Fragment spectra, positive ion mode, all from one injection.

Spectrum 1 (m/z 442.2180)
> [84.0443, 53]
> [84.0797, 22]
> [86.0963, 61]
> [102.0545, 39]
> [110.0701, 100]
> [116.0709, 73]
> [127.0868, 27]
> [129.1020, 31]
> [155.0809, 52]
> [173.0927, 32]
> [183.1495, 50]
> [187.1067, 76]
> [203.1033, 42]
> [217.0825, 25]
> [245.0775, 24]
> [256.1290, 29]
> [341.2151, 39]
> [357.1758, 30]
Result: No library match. Candidate ion formulas, none certain: C20H32N3O8+ 0.13. Low-mass fragments fit 127.0868 C6H11N2O+, 116.0709 C5H10NO2+, 102.0545 C4H8NO2+, 86.0963 C5H12N+, 84.0797 C5H10N+, 84.0443 C4H6NO+. It comes off at 142 s.

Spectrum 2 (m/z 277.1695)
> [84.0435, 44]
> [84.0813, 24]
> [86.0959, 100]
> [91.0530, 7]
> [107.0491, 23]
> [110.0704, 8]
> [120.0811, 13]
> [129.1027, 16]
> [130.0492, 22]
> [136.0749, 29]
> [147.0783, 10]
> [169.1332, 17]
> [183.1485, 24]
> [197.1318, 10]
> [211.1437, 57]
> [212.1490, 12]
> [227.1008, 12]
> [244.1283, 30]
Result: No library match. Formula: undetermined. Low-mass fragments fit 129.1027 C6H13N2O+, 86.0959 C5H12N+, 84.0813 C5H10N+. It comes off at 143 s.

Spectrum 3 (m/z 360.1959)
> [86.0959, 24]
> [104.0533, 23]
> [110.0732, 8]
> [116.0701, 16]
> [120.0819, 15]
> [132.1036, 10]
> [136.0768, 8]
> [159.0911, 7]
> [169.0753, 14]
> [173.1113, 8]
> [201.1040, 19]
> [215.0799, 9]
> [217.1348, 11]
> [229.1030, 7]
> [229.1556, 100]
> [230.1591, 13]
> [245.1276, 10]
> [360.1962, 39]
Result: Ion C16H30N3O4S+, likely [M+H]+ of C16H29N3O4S; structure open. (p = 0.74). It comes off at 144 s.
Annotated peaks: m/z 86.0959 C5H12N+; m/z 104.0533 C4H10NS+; m/z 116.0701 C5H10NO2+; m/z 159.0911 C10H11N2+; m/z 169.0753 C11H9N2+; m/z 173.1113 C8H17N2S+; m/z 201.1040 C9H17N2OS+; m/z 217.1348 C10H21N2OS+; m/z 229.1030 C15H17S+; m/z 229.1556 C11H21N2O3+; m/z 245.1276 C14H17N2O2+; m/z 360.1962 precursor
Ranked candidates for C16H29N3O4S [M+H]+: Met-Pro-Ile, CCC(C)C(NC(=O)C1CCCN1C(=O)C(N)CCSC)C(=O)O (21%); Met-Ile-Pro, CCC(C)C(NC(=O)C(N)CCSC)C(=O)N1CCCC1C(=O)O (13%); Met-Leu-Pro, CSCCC(N)C(=O)NC(CC(C)C)C(=O)N1CCCC1C(=O)O (7%); Met-Pro-Leu, CSCCC(N)C(=O)N1CCCC1C(=O)NC(CC(C)C)C(=O)O (6%); not listed (53%)

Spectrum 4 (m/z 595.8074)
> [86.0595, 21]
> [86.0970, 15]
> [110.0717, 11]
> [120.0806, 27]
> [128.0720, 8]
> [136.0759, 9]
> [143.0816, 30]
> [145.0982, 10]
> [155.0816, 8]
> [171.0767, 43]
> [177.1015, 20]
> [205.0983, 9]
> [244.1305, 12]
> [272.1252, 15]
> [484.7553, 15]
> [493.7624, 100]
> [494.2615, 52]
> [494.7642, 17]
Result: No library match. Formula: undetermined. Low-mass fragments fit 136.0759 C8H10NO+, 86.0970 C5H12N+, 86.0595 C4H8NO+. It comes off at 146 s.

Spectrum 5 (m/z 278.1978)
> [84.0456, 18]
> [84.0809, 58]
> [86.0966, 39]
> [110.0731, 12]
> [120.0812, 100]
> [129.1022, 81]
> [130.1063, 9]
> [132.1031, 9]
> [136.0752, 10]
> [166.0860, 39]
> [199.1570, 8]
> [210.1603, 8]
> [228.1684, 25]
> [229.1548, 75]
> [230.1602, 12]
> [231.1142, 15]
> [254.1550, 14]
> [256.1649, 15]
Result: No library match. Formula: undetermined. Low-mass fragments fit 86.0966 C5H12N+, 84.0809 C5H10N+. It comes off at 146 s.

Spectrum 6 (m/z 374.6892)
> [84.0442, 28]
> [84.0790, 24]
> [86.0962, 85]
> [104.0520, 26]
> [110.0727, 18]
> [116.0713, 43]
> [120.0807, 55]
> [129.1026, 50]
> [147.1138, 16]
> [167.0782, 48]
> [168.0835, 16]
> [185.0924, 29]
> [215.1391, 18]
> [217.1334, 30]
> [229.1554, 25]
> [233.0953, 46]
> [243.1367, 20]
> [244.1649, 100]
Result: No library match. Formula: undetermined. Low-mass fragments fit 129.1026 C6H13N2O+, 116.0713 C5H10NO2+, 86.0962 C5H12N+, 84.0442 C4H6NO+. It comes off at 148 s.

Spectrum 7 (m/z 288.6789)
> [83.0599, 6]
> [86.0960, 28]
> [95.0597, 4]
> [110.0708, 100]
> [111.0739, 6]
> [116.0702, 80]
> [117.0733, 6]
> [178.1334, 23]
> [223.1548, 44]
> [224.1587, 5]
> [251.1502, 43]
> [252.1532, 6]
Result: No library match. Formula: undetermined. Low-mass fragments fit 86.0960 C5H12N+, 83.0599 C4H7N2+. It comes off at 148 s.

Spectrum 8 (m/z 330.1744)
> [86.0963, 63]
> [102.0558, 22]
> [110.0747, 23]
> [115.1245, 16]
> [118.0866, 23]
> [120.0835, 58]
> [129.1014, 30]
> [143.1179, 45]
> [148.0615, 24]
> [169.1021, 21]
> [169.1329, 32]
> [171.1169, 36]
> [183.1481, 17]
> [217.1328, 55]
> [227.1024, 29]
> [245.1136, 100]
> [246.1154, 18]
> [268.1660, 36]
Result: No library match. Formula: undetermined. Low-mass fragments fit 171.1169 C13H15+, 118.0866 C5H12NO2+, 102.0558 C4H8NO2+, 86.0963 C5H12N+. It comes off at 152 s.

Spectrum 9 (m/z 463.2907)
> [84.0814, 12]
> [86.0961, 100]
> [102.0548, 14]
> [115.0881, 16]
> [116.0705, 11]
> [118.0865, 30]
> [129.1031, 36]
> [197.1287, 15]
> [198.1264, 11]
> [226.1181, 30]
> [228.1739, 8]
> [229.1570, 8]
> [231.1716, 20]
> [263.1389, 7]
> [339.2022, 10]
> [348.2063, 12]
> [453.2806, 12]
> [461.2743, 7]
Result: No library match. Formula: undetermined. Low-mass fragments fit 118.0865 C5H12NO2+, 116.0705 C5H10NO2+, 102.0548 C4H8NO2+, 86.0961 C5H12N+, 84.0814 C5H10N+. It comes off at 155 s.

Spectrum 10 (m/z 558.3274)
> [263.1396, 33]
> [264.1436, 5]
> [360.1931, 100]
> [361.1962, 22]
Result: Likely CC(C)C(N)C(=O)NC(C(=O)N1CCCC1C(=O)N1CCCC1C(=O)NC(Cc1ccccc1)C(=O)O)C(C)C or a close isomer (C29H43N5O6, [M+H]+). Likely class: Polypeptides. (p = 0.78). It comes off at 157 s.
Annotated peaks: m/z 263.1396 C14H19N2O3+; m/z 360.1931 C19H26N3O4+
Ranked candidates for C29H43N5O6 [M+H]+: CC(C)C(N)C(=O)NC(C(=O)N1CCCC1C(=O)N1CCCC1C(=O)NC(Cc1ccccc1)C(=O)O)C(C)C (78%); not listed (22%)

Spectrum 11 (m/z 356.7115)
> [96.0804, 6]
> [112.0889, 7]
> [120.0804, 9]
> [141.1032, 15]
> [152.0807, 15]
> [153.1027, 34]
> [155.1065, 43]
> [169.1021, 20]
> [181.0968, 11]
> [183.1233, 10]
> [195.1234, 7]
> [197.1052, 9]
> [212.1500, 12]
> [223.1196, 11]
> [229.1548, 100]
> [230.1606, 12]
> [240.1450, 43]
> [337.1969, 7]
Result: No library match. Formula: undetermined. Low-mass fragments fit 153.1027 C8H13N2O+, 96.0804 C6H10N+. It comes off at 158 s.

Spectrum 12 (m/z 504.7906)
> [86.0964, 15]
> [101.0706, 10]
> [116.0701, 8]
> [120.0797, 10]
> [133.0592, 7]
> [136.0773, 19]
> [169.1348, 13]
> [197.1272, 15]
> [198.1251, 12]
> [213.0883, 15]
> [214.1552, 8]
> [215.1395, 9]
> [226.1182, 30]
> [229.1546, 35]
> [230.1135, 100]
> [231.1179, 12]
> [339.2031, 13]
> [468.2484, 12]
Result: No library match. Formula: undetermined. Low-mass fragments fit 116.0701 C5H10NO2+, 101.0706 C4H9N2O+, 86.0964 C5H12N+. It comes off at 158 s.

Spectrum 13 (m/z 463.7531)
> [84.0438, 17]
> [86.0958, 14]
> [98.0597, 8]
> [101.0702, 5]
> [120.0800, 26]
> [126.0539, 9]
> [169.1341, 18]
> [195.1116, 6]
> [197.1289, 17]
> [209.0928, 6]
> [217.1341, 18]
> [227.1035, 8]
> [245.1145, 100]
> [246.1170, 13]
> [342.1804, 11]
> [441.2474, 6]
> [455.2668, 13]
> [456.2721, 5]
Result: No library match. Formula: undetermined. Low-mass fragments fit 169.1341 C9H17N2O+, 86.0958 C5H12N+, 84.0438 C4H6NO+. It comes off at 160 s.

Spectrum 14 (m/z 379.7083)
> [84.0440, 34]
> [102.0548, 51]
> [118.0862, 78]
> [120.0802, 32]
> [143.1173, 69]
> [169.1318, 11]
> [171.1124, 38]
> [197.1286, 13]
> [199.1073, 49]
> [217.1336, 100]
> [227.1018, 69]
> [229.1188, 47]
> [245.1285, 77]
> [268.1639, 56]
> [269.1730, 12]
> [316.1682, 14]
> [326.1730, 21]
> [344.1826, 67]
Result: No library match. Formula: undetermined. Low-mass fragments fit 118.0862 C5H12NO2+, 102.0548 C4H8NO2+, 84.0440 C4H6NO+. It comes off at 161 s.

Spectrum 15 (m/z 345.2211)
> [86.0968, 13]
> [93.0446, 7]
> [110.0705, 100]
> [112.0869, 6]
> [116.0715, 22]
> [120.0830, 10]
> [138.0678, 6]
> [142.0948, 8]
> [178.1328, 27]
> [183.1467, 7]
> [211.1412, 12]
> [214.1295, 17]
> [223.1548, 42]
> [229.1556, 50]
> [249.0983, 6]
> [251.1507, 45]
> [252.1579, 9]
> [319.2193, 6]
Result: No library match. Formula: undetermined. Low-mass fragments fit 116.0715 C5H10NO2+, 86.0968 C5H12N+. It comes off at 161 s.

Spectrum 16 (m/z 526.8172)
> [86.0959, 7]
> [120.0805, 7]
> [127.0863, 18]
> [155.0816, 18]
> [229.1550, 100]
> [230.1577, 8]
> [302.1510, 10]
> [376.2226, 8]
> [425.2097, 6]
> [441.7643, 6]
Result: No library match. Formula: undetermined. Low-mass fragments fit 86.0959 C5H12N+. It comes off at 162 s.

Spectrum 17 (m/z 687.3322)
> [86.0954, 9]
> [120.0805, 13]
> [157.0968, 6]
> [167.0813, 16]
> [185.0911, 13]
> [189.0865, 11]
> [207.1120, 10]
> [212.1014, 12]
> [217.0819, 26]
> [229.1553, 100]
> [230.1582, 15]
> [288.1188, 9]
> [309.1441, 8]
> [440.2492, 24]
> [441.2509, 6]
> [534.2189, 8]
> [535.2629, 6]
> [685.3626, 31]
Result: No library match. Formula: undetermined. Low-mass fragments fit 86.0954 C5H12N+. It comes off at 163 s.

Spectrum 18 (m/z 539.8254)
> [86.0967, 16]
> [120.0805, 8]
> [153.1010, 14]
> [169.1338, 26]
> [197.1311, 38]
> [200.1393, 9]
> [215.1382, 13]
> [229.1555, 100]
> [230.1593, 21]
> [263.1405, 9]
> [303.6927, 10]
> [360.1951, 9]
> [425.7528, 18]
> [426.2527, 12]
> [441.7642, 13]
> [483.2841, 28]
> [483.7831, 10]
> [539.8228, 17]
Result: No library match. Formula: undetermined. Low-mass fragments fit 169.1338 C9H17N2O+, 86.0967 C5H12N+. It comes off at 166 s.

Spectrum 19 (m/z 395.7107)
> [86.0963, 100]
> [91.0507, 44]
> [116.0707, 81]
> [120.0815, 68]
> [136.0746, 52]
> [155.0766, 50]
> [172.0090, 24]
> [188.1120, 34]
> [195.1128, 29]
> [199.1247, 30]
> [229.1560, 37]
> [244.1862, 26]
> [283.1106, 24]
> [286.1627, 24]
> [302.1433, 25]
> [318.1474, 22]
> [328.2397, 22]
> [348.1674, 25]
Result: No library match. Formula: undetermined. Low-mass fragments fit 116.0707 C5H10NO2+, 86.0963 C5H12N+. It comes off at 166 s.

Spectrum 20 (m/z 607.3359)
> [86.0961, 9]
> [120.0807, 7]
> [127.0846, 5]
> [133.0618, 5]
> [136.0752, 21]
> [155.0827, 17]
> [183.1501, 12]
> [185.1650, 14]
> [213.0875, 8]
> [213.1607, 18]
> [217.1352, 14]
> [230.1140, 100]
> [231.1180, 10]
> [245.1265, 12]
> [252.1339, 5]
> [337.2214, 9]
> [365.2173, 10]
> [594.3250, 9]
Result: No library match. Formula: undetermined. Low-mass fragments fit 86.0961 C5H12N+. It comes off at 167 s.

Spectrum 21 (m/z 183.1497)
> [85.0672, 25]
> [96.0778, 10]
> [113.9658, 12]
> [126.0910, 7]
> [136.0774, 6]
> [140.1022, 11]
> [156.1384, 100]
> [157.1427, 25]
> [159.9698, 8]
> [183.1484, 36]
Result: Ion C10H19N2O+, likely [M+H]+ of C10H18N2O; structure open. This scan alone may not settle the call. (p = 0.87). It comes off at 168 s.
Annotated peaks: m/z 126.0910 C7H12NO+ loss of C3H7N; m/z 156.1384 C9H18NO+ loss of HCN; m/z 183.1484 precursor

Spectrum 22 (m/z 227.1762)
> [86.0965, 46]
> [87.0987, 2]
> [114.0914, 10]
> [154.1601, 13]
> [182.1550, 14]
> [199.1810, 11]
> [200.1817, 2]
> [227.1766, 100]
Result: [M+H]+ of C12H22N2O2; a weak lead is Cyclo(L-leucyl-leucyl), CC(C)CC1NC(=O)C(CC(C)C)NC1=O or something close to it. Likely class: Carboxylic acids and derivatives. (p = 0.51). It comes off at 169 s.
Annotated peaks: m/z 86.0965 C5H12N+; m/z 114.0914 C6H12NO+; m/z 199.1810 C11H23N2O+ loss of CO; m/z 227.1766 precursor
Ranked candidates for C12H22N2O2 [M+H]+: Cyclo(L-leucyl-leucyl), CC(C)CC1NC(=O)C(CC(C)C)NC1=O (51%); Cyclo-(Leu-Ile), CCC(C)C1N=C(O)C(CC(C)C)N=C1O (4%); not listed (45%)

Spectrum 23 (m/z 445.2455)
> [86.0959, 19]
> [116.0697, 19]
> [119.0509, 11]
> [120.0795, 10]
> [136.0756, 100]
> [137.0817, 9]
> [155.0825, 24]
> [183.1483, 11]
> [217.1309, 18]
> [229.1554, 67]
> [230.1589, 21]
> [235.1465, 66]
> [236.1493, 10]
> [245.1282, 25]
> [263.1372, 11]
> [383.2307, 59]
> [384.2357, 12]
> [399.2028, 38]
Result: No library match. Formula: undetermined. Losses from the precursor: C2H6O to 399.2028. Low-mass fragments fit 116.0697 C5H10NO2+, 86.0959 C5H12N+. It comes off at 170 s.

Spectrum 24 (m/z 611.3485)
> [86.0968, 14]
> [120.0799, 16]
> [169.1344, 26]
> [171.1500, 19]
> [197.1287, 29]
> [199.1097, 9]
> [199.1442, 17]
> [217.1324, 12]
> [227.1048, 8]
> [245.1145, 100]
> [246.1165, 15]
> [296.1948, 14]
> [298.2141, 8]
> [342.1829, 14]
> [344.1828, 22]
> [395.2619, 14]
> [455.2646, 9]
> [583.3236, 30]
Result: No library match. Formula: undetermined. Low-mass fragments fit 86.0968 C5H12N+. It comes off at 170 s.

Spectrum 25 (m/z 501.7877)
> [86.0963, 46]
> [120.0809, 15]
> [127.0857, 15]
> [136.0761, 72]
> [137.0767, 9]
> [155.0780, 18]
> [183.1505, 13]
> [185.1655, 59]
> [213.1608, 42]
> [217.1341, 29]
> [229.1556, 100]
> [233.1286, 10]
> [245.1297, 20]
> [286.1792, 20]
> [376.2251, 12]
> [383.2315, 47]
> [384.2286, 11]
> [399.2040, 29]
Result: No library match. Formula: undetermined. Low-mass fragments fit 136.0761 C8H10NO+, 86.0963 C5H12N+. It comes off at 171 s.

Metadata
Study organism: Homo sapiens
Acquired on: maXis
Strain: Lactobacillus jensenii 115-3-CHN
Setting: aerobic
Medium: brain heart infusion broth
Method: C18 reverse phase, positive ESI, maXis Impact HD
Extract: SPE, 100% methanol elution
Material: culture supernatant
Title: HMP cultures full set
MassIVE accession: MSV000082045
